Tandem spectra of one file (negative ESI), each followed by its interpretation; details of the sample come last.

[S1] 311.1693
311.169:999[C17H27O3S- (precursor)] 256.091:6 183.012:39[C8H7O3S-] 149.098:9[C10H13O-] 81.025:6
Annotation: C17H27O3S-; most likely C17H28O3S as [M-H]-. No structure assigned. Likely class: Benzene and substituted derivatives. Confidence 0.89.
Chance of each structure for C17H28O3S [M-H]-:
- C11-LAS, CCCCCCC(CCCC)c1ccc(S(=O)(=O)O)cc1: 16%
- 4-undecan-3-ylbenzenesulfonic acid, CCCCCCCCC(CC)c1ccc(S(=O)(=O)O)cc1: 7%
- 4-undecylbenzenesulfonic acid, CCCCCCCCCCCc1ccc(S(=O)(=O)O)cc1: 5%
- none of these: 72%

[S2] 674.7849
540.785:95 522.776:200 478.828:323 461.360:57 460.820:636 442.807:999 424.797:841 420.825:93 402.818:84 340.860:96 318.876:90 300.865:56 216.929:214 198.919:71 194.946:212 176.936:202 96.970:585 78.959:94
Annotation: Reads as inorganic or metal-containing ion. Confidence 0.80.

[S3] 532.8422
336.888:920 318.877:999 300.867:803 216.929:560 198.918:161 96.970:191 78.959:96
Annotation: Reads as inorganic or metal-containing ion. Confidence 0.80.

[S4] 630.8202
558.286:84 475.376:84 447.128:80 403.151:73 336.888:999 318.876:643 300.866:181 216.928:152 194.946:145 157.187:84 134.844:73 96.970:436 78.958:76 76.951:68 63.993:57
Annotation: Reads as inorganic or metal-containing ion. Confidence 0.80.

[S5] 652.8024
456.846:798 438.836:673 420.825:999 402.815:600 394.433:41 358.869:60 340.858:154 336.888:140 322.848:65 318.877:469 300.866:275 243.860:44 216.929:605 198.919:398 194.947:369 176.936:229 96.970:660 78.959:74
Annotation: Reads as inorganic or metal-containing ion. Confidence 0.80.

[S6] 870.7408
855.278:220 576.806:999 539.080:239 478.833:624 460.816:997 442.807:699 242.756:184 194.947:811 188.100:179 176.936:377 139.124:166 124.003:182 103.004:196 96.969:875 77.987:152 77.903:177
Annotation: Not annotated.

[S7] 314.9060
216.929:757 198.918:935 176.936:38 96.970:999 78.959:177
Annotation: Reads as inorganic or metal-containing ion. Confidence 0.80.

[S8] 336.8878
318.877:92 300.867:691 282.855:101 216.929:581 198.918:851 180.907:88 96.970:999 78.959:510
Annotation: Reads as inorganic or metal-containing ion. Confidence 0.80.

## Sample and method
Source: Homo sapiens
Mass spectrometer: Thermo Q Exactive Orbitrap
Sample metadata: extract: butanol-methanol (1:1); strain: LNCaP AI; method: negative polarity, reversed-phase C18; material: LNCaP AI cells; chromatography: Reversed phase; Acquity CSH C18 (100 x 2.1mm, 1.7um)
Dataset: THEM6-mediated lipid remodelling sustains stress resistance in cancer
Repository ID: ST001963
